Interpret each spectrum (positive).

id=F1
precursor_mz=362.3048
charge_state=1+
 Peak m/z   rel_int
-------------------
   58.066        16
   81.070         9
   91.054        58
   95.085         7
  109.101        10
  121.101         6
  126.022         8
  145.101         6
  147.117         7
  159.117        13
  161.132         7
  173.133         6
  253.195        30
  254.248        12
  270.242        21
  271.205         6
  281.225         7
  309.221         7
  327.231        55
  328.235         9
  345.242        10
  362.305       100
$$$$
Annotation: Tentatively C[N+](C)(CCCCCCCCCCCCCC(=O)O)Cc1ccccc1 or a related isomer (C23H40NO2, [M]+). RT 209 s.
Annotated peaks: 58.066 = C3H8N+; 81.070 = C6H9+; 91.054 = C7H7+; 95.085 = C7H11+; 109.101 = C8H13+; 121.101 = C9H13+; 145.101 = C11H13+; 147.117 = C11H15+; 159.117 = C12H15+; 161.132 = C12H17+; 173.133 = C13H17+; 254.248 = C16H32NO+; 270.242 = C16H32NO2+ (loss of C7H8); 281.225 = C21H29+ (loss of C2H11NO2); 362.305 = precursor
Ranked candidates for C23H40NO2 [M]+: C[N+](C)(CCCCCCCCCCCCCC(=O)O)Cc1ccccc1 0.41; none of these 0.59

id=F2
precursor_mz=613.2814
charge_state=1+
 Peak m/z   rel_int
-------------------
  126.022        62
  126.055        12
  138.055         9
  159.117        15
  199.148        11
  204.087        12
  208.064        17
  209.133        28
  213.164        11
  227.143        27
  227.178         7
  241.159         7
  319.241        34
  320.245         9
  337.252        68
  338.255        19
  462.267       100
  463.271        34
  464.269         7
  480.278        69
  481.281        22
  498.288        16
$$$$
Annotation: Tentatively 3-Sulfocholyltaurine, CC(CCC(=O)NCCS(=O)(=O)O)C1CCC2C3C(O)CC4CC(OS(=O)(=O)O)CCC4(C)C3CC(O)C12C or a related isomer (C26H45NO10S2, [M+NH4]+). RT 209 s.
Annotated peaks: 126.022 = C2H8NO3S+; 126.055 = C6H8NO2+; 138.055 = C7H8NO2+; 159.117 = C12H15+; 199.148 = C15H19+; 208.064 = C7H14NO4S+; 213.164 = C16H21+; 227.143 = C16H19O+; 241.159 = C17H21O+; 462.267 = C22H40NO9+; 464.269 = C22H42NO7S+; 480.278 = C22H42NO10+
Ranked candidates for C26H45NO10S2 [M+NH4]+: 3-Sulfocholyltaurine, CC(CCC(=O)NCCS(=O)(=O)O)C1CCC2C3C(O)CC4CC(OS(=O)(=O)O)CCC4(C)C3CC(O)C12C 0.28; CC(CCC(=O)NCCS(=O)(=O)O)C1CCC2C3C(OS(=O)(=O)O)CC4CC(O)CCC4(C)C3CC(O)C12C 0.14; CC(CCC(=O)NCCS(=O)(=O)O)C1CCC2C3C(O)CC4CC(O)CCC4(C)C3CC(OS(=O)(=O)O)C12C (in silico) 0.03; none of these 0.55

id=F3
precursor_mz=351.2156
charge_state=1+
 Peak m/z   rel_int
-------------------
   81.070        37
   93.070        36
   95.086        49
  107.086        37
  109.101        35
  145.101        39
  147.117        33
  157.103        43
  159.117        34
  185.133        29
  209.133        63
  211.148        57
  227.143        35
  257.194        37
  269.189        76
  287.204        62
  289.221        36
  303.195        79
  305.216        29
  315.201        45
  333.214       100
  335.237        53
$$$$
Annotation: Likely formula C20H30O5 ([M+H]+, ion C20H31O5+). This scan alone may not settle the call. RT 210 s.
Annotated peaks: 81.070 = C6H9+; 93.070 = C7H9+; 95.086 = C7H11+; 107.086 = C8H11+; 109.101 = C8H13+; 145.101 = C11H13+; 147.117 = C11H15+; 159.117 = C12H15+; 185.133 = C14H17+; 269.189 = C19H25O+ (loss of CH6O4); 303.195 = C19H27O3+ (loss of CH4O2)

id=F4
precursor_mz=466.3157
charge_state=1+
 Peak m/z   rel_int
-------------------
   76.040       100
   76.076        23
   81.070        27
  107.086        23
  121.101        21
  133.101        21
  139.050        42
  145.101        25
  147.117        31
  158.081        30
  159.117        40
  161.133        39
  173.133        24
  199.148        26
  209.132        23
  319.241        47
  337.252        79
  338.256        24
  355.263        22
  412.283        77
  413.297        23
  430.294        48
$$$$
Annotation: [M+H]+ of C26H43NO6; best candidate, uncertain: glycohyocholic acid, CC(CCC(=O)NCC(=O)O)C1CCC2C3C(O)C(O)C4CC(O)CCC4(C)C3CCC12C. Likely class: Steroids and steroid derivatives. RT 211 s.
Annotated peaks: 76.040 = C2H6NO2+; 76.076 = C3H10NO+; 81.070 = C6H9+; 107.086 = C8H11+; 121.101 = C9H13+; 133.101 = C10H13+; 145.101 = C11H13+; 147.117 = C11H15+; 158.081 = C7H12NO3+; 159.117 = C12H15+; 161.133 = C12H17+; 173.133 = C13H17+; 199.148 = C15H19+; 209.132 = C16H17+; 319.241 = C24H31+; 337.252 = C24H33O+; 355.263 = C24H35O2+; 412.283 = C26H38NO3+ (loss of 3 H2O); 430.294 = C26H40NO4+ (loss of 2 H2O)
Ranked candidates for C26H43NO6 [M+H]+: glycohyocholic acid, CC(CCC(=O)NCC(=O)O)C1CCC2C3C(O)C(O)C4CC(O)CCC4(C)C3CCC12C 0.66; none of these 0.34

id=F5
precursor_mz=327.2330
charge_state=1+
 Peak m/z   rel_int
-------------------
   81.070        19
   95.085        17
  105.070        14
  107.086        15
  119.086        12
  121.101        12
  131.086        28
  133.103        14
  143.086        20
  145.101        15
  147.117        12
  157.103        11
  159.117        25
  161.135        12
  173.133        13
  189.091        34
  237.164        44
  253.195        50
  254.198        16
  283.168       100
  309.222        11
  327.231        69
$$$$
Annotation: Ion formula probably C22H31O2+. RT 211 s.
Annotated peaks: 81.070 = C6H9+; 95.085 = C7H11+; 105.070 = C8H9+; 107.086 = C8H11+; 119.086 = C9H11+; 121.101 = C9H13+; 131.086 = C10H11+; 143.086 = C11H11+; 145.101 = C11H13+; 147.117 = C11H15+; 159.117 = C12H15+; 173.133 = C13H17+; 189.091 = C12H13O2+; 237.164 = C18H21+ (loss of C4H10O2); 253.195 = C19H25+ (loss of C3H6O2); 283.168 = C19H23O2+ (loss of C3H8); 309.222 = C22H29O+ (loss of H2O); 327.231 = precursor

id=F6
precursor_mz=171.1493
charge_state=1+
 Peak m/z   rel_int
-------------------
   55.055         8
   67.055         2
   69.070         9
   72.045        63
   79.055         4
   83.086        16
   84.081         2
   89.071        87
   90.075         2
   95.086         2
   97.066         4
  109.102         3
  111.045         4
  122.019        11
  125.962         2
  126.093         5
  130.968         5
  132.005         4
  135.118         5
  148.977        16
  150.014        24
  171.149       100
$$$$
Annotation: [M+H]+ of C9H18N2O; best candidate, uncertain: 3-Cyclohexyl-1,1-dimethylurea, CN(C)C(=O)NC1CCCCC1. RT 211 s.
Annotated peaks: 55.055 = C4H7+; 69.070 = C5H9+; 72.045 = C3H6NO+ (loss of C6H13N); 79.055 = C6H7+ (loss of C3H12N2O); 83.086 = C6H11+ (loss of C3H8N2O); 89.071 = C3H9N2O+ (loss of C6H10); 97.066 = C6H9O+ (loss of C3H10N2); 171.149 = precursor
Ranked candidates for C9H18N2O [M+H]+: 3-Cyclohexyl-1,1-dimethylurea, CN(C)C(=O)NC1CCCCC1 0.62; none of these 0.38

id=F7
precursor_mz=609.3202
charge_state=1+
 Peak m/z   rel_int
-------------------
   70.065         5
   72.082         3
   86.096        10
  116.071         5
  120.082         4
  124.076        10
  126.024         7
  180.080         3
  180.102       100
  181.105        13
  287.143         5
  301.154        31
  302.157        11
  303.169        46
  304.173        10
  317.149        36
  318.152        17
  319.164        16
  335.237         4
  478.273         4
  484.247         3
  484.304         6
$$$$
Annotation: By mass alone: 116.071 C5H10NO2+, 86.096 C5H12N+. RT 212 s.

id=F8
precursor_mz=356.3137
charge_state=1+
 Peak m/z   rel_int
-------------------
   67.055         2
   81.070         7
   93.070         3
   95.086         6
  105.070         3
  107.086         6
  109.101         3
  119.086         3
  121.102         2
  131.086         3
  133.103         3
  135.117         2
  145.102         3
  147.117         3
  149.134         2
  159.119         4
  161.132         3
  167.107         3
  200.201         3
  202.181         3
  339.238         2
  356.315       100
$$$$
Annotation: Ion formula probably C21H42NO3+. RT 212 s.
Annotated peaks: 67.055 = C5H7+; 81.070 = C6H9+; 93.070 = C7H9+; 95.086 = C7H11+; 105.070 = C8H9+; 107.086 = C8H11+; 109.101 = C8H13+; 119.086 = C9H11+; 121.102 = C9H13+; 131.086 = C10H11+; 135.117 = C10H15+; 145.102 = C11H13+; 147.117 = C11H15+; 161.132 = C12H17+; 167.107 = C10H15O2+; 200.201 = C12H26NO+; 202.181 = C11H24NO2+; 356.315 = precursor

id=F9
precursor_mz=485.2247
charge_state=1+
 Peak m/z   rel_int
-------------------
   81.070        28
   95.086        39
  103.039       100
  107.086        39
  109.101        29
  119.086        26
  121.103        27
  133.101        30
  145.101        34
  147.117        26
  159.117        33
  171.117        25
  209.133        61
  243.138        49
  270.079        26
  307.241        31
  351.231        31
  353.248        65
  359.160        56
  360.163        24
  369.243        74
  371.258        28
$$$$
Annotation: By mass alone: 171.117 C13H15+, 159.117 C12H15+, 147.117 C11H15+, 145.101 C11H13+, 133.101 C10H13+, 119.086 C9H11+, 109.101 C8H13+, 107.086 C8H11+, 103.039 C4H7O3+, 95.086 C7H11+, 81.070 C6H9+. RT 212 s.

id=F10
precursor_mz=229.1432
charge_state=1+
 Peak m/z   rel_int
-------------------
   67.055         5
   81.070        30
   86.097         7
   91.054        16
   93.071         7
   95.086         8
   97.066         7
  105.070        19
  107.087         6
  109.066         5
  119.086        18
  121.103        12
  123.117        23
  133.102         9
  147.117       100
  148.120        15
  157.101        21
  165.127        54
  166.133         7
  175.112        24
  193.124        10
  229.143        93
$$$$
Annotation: Probably FA 12:2;O2, C12H20O4, as [M+H]+. RT 213 s.
Annotated peaks: 67.055 = C5H7+; 81.070 = C6H9+; 91.054 = C7H7+; 93.071 = C7H9+; 95.086 = C7H11+; 97.066 = C6H9O+; 105.070 = C8H9+; 107.087 = C8H11+; 109.066 = C7H9O+; 119.086 = C9H11+; 123.117 = C9H15+; 133.102 = C10H13+ (loss of C2H8O4); 147.117 = C11H15+ (loss of CH6O4); 157.101 = C12H13+ (loss of H8O4); 165.127 = C11H17O+ (loss of CH2O2 + H2O); 175.112 = C12H15O+ (loss of 3 H2O); 193.124 = C12H17O2+ (loss of 2 H2O); 229.143 = precursor

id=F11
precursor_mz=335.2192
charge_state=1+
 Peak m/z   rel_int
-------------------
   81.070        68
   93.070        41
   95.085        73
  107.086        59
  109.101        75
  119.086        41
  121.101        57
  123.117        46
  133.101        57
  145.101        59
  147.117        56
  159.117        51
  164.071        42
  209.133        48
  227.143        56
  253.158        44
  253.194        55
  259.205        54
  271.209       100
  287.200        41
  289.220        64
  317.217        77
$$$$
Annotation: By mass alone: 133.101 C10H13+, 123.117 C9H15+, 121.101 C9H13+, 119.086 C9H11+, 109.101 C8H13+, 107.086 C8H11+, 95.085 C7H11+, 93.070 C7H9+, 81.070 C6H9+. RT 214 s.

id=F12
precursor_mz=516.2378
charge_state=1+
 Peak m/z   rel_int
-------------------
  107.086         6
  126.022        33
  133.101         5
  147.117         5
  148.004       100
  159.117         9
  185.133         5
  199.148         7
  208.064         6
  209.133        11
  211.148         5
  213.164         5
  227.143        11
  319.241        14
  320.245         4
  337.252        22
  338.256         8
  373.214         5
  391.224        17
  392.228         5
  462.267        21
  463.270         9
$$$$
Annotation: Ion formula probably C26H39NNaO6S+. This scan alone may not settle the call. RT 214 s.
Annotated peaks: 107.086 = C8H11+; 126.022 = C2H8NO3S+; 133.101 = C10H13+; 147.117 = C11H15+; 159.117 = C12H15+; 185.133 = C14H17+; 199.148 = C15H19+; 208.064 = C7H14NO4S+; 213.164 = C16H21+; 391.224 = C24H32NaO3+

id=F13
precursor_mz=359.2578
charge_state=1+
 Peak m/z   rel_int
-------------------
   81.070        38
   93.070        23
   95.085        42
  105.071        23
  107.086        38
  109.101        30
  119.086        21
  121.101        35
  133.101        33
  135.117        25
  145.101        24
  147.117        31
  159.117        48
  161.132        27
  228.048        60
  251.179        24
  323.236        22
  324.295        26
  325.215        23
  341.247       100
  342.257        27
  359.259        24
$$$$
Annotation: Losses from the precursor: H2O to 341.247, 2 H2O to 323.236. By mass alone: 161.132 C12H17+, 159.117 C12H15+, 147.117 C11H15+, 145.101 C11H13+, 135.117 C10H15+, 133.101 C10H13+, 121.101 C9H13+, 119.086 C9H11+, 109.101 C8H13+, 107.086 C8H11+, 95.085 C7H11+, 93.070 C7H9+, 81.070 C6H9+. RT 215 s.

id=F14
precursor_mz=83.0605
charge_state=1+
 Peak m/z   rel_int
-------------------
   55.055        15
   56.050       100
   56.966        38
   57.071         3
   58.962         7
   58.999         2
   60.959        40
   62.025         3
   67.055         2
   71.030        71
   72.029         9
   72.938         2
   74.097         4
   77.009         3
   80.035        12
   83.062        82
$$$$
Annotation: The ion is C4H7N2+. This scan alone may not settle the call. RT 216 s.

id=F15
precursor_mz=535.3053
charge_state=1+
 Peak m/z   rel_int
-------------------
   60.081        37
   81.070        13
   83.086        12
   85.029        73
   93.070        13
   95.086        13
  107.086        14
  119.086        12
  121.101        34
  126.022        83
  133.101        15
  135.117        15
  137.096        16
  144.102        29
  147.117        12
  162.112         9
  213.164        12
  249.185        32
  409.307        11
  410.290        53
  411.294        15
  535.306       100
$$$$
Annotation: Likely formula C25H46N2O8S ([M+H]+, ion C25H47N2O8S+). RT 217 s.
Annotated peaks: 60.081 = C3H10N+; 81.070 = C6H9+; 83.086 = C6H11+; 85.029 = C4H5O2+; 93.070 = C7H9+; 95.086 = C7H11+; 107.086 = C8H11+; 119.086 = C9H11+; 121.101 = C9H13+; 126.022 = C2H8NO3S+; 133.101 = C10H13+; 135.117 = C10H15+; 137.096 = C9H13O+; 144.102 = C7H14NO2+; 147.117 = C11H15+; 162.112 = C7H16NO3+; 213.164 = C16H21+; 249.185 = C16H25O2+; 409.307 = C23H41N2O4+; 410.290 = C23H40NO5+; 535.306 = precursor
Ranked candidates for C25H46N2O8S [M+H]+: C[N+](C)(C)CC(CC(=O)[O-])OC(=O)CCCCCCCC=CCCCCCC(=O)NCCS(=O)(=O)O (in silico) 0.18; none of these 0.82

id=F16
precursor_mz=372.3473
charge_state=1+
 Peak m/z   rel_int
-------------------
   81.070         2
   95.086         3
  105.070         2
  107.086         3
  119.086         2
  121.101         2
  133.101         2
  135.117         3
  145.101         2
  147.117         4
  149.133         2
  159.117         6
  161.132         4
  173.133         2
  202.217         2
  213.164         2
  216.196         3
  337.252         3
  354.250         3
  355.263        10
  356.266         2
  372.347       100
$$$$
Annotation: Ion formula probably C22H46NO3+. RT 219 s.
Annotated peaks: 81.070 = C6H9+; 95.086 = C7H11+; 105.070 = C8H9+; 107.086 = C8H11+; 119.086 = C9H11+; 121.101 = C9H13+; 133.101 = C10H13+; 135.117 = C10H15+; 145.101 = C11H13+; 147.117 = C11H15+; 149.133 = C11H17+; 159.117 = C12H15+; 161.132 = C12H17+; 173.133 = C13H17+; 202.217 = C12H28NO+; 216.196 = C12H26NO2+; 372.347 = precursor

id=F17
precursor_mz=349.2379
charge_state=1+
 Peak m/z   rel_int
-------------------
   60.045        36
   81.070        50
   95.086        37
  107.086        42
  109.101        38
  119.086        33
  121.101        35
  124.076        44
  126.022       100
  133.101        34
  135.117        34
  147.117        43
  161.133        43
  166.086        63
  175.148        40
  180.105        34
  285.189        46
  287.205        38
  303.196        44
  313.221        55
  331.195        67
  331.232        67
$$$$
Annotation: The ion is C21H33O4+. This scan alone may not settle the call. RT 220 s.
Annotated peaks: 81.070 = C6H9+; 95.086 = C7H11+; 107.086 = C8H11+; 109.101 = C8H13+; 119.086 = C9H11+; 121.101 = C9H13+; 133.101 = C10H13+; 135.117 = C10H15+; 147.117 = C11H15+; 161.133 = C12H17+; 175.148 = C13H19+; 303.196 = C19H27O3+ (loss of C2H6O)
Ranked candidates for C21H32O4 [M+H]+: CC(=O)C1(O)CCC2C3CCC4CC(O)CCC4(C)C3C(=O)CC21C 0.24; Alfadolone, CC12CC(=O)C3C(CCC4CC(O)CCC43C)C1CCC2C(=O)CO 0.14; CC12CCC(O)CC1CCC1C2C(=O)CC2(C)C1CCC(=O)C2(C)O 0.05; none of these 0.57

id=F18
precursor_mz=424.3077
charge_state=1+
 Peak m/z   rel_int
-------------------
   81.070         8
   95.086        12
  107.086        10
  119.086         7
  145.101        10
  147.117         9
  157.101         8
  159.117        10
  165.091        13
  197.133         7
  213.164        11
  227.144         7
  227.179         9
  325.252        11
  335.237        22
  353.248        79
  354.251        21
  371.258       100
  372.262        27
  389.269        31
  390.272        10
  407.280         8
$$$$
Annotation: Likely 3-alpha-7-beta-12-keto, CC(CCC(=O)O)C1CCC2C3C(O)CC4CC(O)CCC4(C)C3CC(=O)C12C or a close isomer (C24H38O5, [M+NH4]+). Likely class: Steroids and steroid derivatives. RT 220 s.
Annotated peaks: 81.070 = C6H9+; 95.086 = C7H11+; 107.086 = C8H11+; 119.086 = C9H11+; 145.101 = C11H13+; 147.117 = C11H15+; 157.101 = C12H13+; 159.117 = C12H15+; 165.091 = C10H13O2+; 197.133 = C15H17+; 213.164 = C16H21+; 227.144 = C16H19O+; 227.179 = C17H23+; 325.252 = C23H33O+ (loss of CH9NO4); 335.237 = C24H31O+ (loss of H11NO4); 353.248 = C24H33O2+ (loss of H9NO3); 371.258 = C24H35O3+ (loss of 2 H2O + NH3); 389.269 = C24H37O4+ (loss of H2O + NH3); 407.280 = C24H39O5+ (loss of NH3)
Ranked candidates for C24H38O5 [M+NH4]+: 3-alpha-7-beta-12-keto, CC(CCC(=O)O)C1CCC2C3C(O)CC4CC(O)CCC4(C)C3CC(=O)C12C 0.47; CC(CCC(=O)O)C1CCC2C3C(=O)C(O)C4CC(O)CCC4(C)C3CCC12C 0.05; 3alpha,12beta-Dihydroxy-11-oxo-5beta-cholan-24-oic Acid, CC(CCC(=O)O)C1CCC2C3CCC4CC(O)CCC4(C)C3C(=O)C(O)C12C 0.04; CC(CCC(=O)O)C1CCC2C3OC(=O)CC4CC(O)CCC4(C)C3CCC12C 0.03; CC(CCC(=O)O)C1CC(=O)C2C3CCC4CC(O)CCC4(C)C3CC(O)C12C 0.03; none of these 0.38

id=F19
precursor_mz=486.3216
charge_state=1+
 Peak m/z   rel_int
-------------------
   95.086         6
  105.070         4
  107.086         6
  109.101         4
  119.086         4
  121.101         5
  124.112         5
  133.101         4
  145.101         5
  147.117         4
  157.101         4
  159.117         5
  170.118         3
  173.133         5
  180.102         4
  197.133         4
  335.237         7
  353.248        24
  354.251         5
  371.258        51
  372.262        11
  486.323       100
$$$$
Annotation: Ion formula probably C29H44NO5+. RT 220 s.
Annotated peaks: 95.086 = C7H11+; 105.070 = C8H9+; 107.086 = C8H11+; 109.101 = C8H13+; 119.086 = C9H11+; 121.101 = C9H13+; 124.112 = C8H14N+; 133.101 = C10H13+; 145.101 = C11H13+; 147.117 = C11H15+; 157.101 = C12H13+; 159.117 = C12H15+; 170.118 = C9H16NO2+; 173.133 = C13H17+; 180.102 = C10H14NO2+; 197.133 = C15H17+; 335.237 = C24H31O+; 353.248 = C24H33O2+; 371.258 = C24H35O3+; 486.323 = precursor

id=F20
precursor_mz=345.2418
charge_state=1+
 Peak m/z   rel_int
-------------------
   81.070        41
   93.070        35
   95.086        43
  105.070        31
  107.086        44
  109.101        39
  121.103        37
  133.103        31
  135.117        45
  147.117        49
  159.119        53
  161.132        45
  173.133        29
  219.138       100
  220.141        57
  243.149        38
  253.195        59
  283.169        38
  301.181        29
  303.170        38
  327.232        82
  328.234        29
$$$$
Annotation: Losses from the precursor: H2O to 327.232. By mass alone: 173.133 C13H17+, 161.132 C12H17+, 147.117 C11H15+, 135.117 C10H15+, 109.101 C8H13+, 107.086 C8H11+, 105.070 C8H9+, 95.086 C7H11+, 93.070 C7H9+, 81.070 C6H9+. RT 221 s.

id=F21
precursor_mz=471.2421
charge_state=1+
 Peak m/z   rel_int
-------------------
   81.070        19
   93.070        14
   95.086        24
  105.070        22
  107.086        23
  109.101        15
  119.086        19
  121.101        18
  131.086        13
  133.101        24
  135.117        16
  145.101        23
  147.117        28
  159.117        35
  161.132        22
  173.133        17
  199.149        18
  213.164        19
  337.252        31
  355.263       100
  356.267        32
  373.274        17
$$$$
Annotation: Ion formula probably C24H39O7S+. Likely class: Steroids and steroid derivatives. RT 221 s.
Annotated peaks: 81.070 = C6H9+; 93.070 = C7H9+; 95.086 = C7H11+; 105.070 = C8H9+; 107.086 = C8H11+; 109.101 = C8H13+; 119.086 = C9H11+; 121.101 = C9H13+; 131.086 = C10H11+; 133.101 = C10H13+; 135.117 = C10H15+; 145.101 = C11H13+; 147.117 = C11H15+; 159.117 = C12H15+; 161.132 = C12H17+; 173.133 = C13H17+; 199.149 = C15H19+; 213.164 = C16H21+; 373.274 = C24H37O3+ (loss of H2O4S)

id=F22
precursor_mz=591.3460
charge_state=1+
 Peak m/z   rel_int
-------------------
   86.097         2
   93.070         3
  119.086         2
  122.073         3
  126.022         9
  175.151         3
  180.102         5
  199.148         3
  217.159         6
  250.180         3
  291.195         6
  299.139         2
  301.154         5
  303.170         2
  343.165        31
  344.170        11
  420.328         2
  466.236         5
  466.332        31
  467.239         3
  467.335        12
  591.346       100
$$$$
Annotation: By mass alone: 119.086 C9H11+, 93.070 C7H9+, 86.097 C5H12N+. RT 221 s.

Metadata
Organism: Mus musculus
Acquired on: Q-Exactive
Preparation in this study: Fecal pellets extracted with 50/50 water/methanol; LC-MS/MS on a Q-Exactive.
Dose: 4 weeks
Setting: On counter
Treatment: room air control
Latitude and longitude as deposited: 32.84 N, 117.26 W
Cage: 12
Genotype: LDLR knockout
Material: feces
Extract: 50/50 water/methanol
Time: collection 9
Medium: high-fat diet
Study: Mouse Fecal Metabolites
